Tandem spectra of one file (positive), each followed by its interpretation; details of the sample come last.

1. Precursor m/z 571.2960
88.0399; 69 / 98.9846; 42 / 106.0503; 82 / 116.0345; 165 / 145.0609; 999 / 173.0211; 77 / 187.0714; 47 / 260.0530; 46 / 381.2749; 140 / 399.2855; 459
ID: Best ion formula, uncertain: C24H48N2O11P+. Class: Carboxylic acids and derivatives. Elutes at 8.4 min.
Fragment ions: 88.0399 C3H6NO2+; 98.9846 H4O4P+; 106.0503 C3H8NO3+; 116.0345 C4H6NO3+; 145.0609 C5H9N2O3+; 173.0211 C3H10O6P+; 187.0714 C7H11N2O4+; 260.0530 C6H15NO8P+; 381.2749 C21H37N2O4+ loss of C3H11O7P; 399.2855 C21H39N2O5+ loss of C3H9O6P

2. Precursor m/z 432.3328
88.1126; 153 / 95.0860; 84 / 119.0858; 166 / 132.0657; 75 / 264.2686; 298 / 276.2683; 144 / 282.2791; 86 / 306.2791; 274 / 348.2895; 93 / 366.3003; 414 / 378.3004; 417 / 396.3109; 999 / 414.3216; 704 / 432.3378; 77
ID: C23H46NO6+; most likely C23H45NO6 as [M+H]+. No structure assigned. Elutes at 8.5 min.
Fragment ions: 88.1126 C5H14N+; 95.0860 C7H11+; 119.0858 C9H11+; 132.0657 C5H10NO3+; 264.2686 C18H34N+ loss of C5H12O6; 282.2791 C18H36NO+ loss of C5H10O5; 306.2791 C20H36NO+ loss of C3H10O5; 348.2895 C22H38NO2+ loss of CH8O4; 366.3003 C22H40NO3+ loss of CH6O3; 378.3004 C23H40NO3+ loss of 3 H2O; 396.3109 C23H42NO4+ loss of 2 H2O; 414.3216 C23H44NO5+ loss of H2O; 432.3378 C23H46NO6+ (precursor)

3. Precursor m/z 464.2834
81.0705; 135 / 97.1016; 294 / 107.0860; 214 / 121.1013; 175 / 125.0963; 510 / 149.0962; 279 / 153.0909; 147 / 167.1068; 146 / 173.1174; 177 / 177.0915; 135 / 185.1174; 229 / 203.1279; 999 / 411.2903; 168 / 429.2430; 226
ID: C22H42NO9+; most likely C22H38O9 as [M+NH4]+. No structure assigned. Elutes at 8.5 min.
Fragment ions: 81.0705 C6H9+; 97.1016 C7H13+; 107.0860 C8H11+; 121.1013 C9H13+; 125.0963 C8H13O+; 149.0962 C10H13O+; 153.0909 C9H13O2+; 167.1068 C10H15O2+; 173.1174 C9H17O3+; 177.0915 C11H13O2+; 185.1174 C10H17O3+; 203.1279 C10H19O4+

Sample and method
Species: Mus musculus
Instrument: Q Exactive
Study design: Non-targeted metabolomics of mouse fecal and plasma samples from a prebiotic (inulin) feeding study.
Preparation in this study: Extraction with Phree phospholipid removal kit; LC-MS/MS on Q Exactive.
Material: feces
Treatment: inulin prebiotic
Extract: Phree phospholipid removal kit
Project: Plasma and Fecal Samples
Repository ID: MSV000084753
